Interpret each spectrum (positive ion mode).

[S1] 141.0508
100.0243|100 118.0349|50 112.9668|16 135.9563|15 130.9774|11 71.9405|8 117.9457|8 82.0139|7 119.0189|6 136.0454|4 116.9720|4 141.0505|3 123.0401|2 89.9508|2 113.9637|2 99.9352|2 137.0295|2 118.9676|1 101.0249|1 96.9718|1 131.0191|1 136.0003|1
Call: Reads as magnesium adduct ion (MgC4H9N2O2+). Estimated probability 0.76. Observed at 49 s.

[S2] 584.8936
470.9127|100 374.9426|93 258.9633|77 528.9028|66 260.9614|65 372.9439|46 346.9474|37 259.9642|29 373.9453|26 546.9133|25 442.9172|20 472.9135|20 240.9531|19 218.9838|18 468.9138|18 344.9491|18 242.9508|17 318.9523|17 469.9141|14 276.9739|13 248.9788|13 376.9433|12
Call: Likely inorganic or metal-containing ion. Estimated probability 0.80. Observed at 52 s.

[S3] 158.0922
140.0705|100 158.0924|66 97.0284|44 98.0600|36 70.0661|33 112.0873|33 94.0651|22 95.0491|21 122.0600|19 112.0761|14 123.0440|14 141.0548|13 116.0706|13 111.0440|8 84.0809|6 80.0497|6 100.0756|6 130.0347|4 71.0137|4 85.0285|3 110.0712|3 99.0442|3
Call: C6H12N3O2+; most likely C6H11N3O2 as [M+H]+. No structure assigned. Observed at 62 s.

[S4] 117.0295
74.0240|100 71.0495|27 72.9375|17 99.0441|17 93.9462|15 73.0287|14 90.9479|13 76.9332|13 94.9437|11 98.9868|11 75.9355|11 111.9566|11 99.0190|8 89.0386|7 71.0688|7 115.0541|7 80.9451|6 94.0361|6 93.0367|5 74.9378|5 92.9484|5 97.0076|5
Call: Ion formula probably C3H5N2O3+. Observed at 130 s.

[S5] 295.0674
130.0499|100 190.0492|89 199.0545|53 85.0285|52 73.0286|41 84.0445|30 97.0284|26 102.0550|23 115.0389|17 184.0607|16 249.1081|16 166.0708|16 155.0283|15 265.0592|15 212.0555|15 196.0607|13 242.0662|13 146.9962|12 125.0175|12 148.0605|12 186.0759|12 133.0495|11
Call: By mass alone: 130.0499 C5H8NO3+, 85.0285 C4H5O2+, 73.0286 C3H5O2+. Observed at 200 s.

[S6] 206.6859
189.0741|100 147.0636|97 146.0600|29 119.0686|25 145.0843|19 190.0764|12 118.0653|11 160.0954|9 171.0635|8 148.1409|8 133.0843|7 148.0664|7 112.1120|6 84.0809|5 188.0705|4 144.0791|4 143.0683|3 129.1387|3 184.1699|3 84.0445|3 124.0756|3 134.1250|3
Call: No confident match or formula. Observed at 452 s.

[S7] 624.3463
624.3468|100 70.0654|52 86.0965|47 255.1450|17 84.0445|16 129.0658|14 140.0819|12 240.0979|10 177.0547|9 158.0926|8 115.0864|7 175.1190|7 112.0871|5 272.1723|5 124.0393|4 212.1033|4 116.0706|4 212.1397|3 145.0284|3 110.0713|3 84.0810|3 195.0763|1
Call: By mass alone: 86.0965 C5H12N+, 84.0445 C4H6NO+, 70.0654 C4H8N+. Observed at 461 s.

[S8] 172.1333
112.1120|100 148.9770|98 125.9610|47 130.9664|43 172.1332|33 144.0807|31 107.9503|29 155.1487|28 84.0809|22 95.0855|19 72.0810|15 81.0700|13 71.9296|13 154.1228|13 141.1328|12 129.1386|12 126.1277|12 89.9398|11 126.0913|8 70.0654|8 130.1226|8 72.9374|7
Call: Ion formula C9H18NO2+; adduct and structure open. This ion alone may not settle the call. Some main peaks are unassigned, so the spectrum may be mixed. Observed at 465 s.

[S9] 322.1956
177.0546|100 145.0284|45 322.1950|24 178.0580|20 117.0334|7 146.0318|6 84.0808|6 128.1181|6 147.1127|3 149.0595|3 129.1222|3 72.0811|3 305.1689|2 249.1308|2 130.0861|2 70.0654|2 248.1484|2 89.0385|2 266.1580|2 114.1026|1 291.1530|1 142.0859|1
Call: By mass alone: 128.1181 C6H14N3+, 84.0808 C5H10N+. Observed at 467 s.

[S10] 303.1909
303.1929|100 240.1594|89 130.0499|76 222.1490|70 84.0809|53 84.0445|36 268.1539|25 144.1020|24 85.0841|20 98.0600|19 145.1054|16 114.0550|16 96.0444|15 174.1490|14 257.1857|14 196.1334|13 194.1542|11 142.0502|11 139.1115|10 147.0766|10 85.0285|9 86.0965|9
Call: Ion formula probably C14H27N2O5+. This ion alone may not settle the call. Estimated probability 0.54. Observed at 484 s.

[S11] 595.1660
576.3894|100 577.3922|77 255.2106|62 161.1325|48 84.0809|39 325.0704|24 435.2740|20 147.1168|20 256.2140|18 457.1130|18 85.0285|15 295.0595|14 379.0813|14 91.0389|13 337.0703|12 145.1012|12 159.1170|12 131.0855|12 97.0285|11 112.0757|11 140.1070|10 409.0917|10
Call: By mass alone: 161.1325 C12H17+, 147.1168 C11H15+, 84.0809 C5H10N+. Observed at 488 s.

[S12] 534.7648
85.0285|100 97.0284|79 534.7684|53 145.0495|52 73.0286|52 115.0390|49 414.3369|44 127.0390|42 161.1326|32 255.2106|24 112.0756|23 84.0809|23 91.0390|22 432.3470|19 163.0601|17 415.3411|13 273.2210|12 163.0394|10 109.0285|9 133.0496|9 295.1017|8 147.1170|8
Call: By mass alone: 97.0284 C5H5O2+, 85.0285 C4H5O2+, 73.0286 C3H5O2+. Observed at 495 s.

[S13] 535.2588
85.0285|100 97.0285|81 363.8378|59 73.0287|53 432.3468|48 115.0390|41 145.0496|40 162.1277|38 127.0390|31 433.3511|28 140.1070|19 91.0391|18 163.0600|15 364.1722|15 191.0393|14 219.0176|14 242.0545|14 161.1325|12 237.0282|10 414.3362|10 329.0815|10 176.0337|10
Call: By mass alone: 97.0285 C5H5O2+, 85.0285 C4H5O2+, 73.0287 C3H5O2+. Observed at 500 s.

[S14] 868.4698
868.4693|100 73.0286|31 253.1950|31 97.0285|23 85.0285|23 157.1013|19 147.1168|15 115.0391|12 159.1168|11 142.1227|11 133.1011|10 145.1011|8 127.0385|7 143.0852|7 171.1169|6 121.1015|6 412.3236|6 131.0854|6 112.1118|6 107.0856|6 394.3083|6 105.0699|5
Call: Ion formula probably C44H70NO16+. Estimated probability 0.69. Observed at 503 s.

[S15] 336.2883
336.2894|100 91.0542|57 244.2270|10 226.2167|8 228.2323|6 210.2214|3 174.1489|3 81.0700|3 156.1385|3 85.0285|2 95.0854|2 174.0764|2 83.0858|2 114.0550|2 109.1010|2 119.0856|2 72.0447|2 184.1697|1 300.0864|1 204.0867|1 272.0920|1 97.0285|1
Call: C21H38NO2+; most likely C21H38NO2 as [M]+. No structure assigned. Estimated probability 0.89. Observed at 508 s.
Candidates for C21H38NO2 [M]+, with the chance of each: C[N+](C)(CCCCCCCCCCC(O)CO)Cc1ccccc1 (in silico) (0.18) | something else (0.82)

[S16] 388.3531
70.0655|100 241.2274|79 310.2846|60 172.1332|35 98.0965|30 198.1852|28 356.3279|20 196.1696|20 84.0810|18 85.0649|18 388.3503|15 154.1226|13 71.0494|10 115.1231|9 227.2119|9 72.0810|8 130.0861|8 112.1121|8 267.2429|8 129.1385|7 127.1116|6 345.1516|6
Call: Candidate ion formulas, none certain: C21H46N3O3+ (score 0.13, explains 97%). Mass differences fit CH4O to 356.3279. By mass alone: 172.1332 C9H18NO2+, 98.0965 C6H12N+, 70.0655 C4H8N+. Observed at 509 s.

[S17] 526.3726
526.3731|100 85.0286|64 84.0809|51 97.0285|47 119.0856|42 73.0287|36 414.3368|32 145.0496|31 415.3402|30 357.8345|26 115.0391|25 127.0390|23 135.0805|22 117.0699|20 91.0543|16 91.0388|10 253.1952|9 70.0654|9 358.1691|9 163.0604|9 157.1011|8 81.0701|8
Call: Candidate ion formulas, none certain: C29H52NO7+ (score 0.62, explains 92%). By mass alone: 97.0285 C5H5O2+, 85.0286 C4H5O2+, 84.0809 C5H10N+. Observed at 511 s.

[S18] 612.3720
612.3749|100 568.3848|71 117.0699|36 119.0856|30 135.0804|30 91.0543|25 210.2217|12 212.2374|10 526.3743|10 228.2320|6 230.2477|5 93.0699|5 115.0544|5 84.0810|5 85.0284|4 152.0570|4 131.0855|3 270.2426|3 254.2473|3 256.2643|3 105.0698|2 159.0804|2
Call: Candidate ion formulas, none certain: C32H54NO10+ (score 0.26, explains 97%). By mass alone: 135.0804 C9H11O+, 119.0856 C9H11+, 117.0699 C9H9+. Observed at 518 s.

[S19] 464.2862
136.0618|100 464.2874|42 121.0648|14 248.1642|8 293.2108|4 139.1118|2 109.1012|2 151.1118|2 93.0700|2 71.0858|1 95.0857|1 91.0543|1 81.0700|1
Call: C23H38N5O5+; most likely C23H37N5O5 as [M+H]+. No structure assigned. Estimated probability 0.70. Observed at 524 s.

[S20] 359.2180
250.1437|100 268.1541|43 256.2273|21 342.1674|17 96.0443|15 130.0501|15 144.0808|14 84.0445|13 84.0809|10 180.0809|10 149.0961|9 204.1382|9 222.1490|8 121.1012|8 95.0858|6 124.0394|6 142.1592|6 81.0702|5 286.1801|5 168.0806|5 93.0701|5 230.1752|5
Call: Candidate ion formulas, none certain: C17H31N2O6+ (score 0.90, explains 87%). If right, neutral C17H30N2O6, [M+H]+. Mass differences fit C3H9NO2 to 268.1541. By mass alone: 144.0808 C10H10N+, 130.0501 C5H8NO3+, 96.0443 C5H6NO+. Observed at 533 s.

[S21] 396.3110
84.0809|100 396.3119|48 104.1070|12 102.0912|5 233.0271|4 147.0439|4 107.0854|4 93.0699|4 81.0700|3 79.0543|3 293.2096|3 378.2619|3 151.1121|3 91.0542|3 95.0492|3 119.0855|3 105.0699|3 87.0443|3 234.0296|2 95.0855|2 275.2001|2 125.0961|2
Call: Candidate ion formulas, none certain: C23H42NO4+ (score 0.66, explains 81%). By mass alone: 104.1070 C5H14NO+, 102.0912 C5H12NO+, 84.0809 C5H10N+. Observed at 546 s.

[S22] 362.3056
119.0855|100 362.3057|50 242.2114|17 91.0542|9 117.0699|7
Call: C23H40NO2+; most likely C23H40NO2 as [M]+. No structure assigned. Estimated probability 0.75. Observed at 559 s.

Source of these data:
Sample origin: Solanum lycopersicum
Mass spectrometer: Q Exactive
Study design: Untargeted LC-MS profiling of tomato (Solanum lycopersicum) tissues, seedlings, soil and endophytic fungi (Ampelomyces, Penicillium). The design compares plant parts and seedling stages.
Sample: material: Seedling; extract: methanol-water (1:1); method: Scherzo column, positive ESI, Q Exactive; time: 24h
Title: Tomato Endophyte Positive Mode
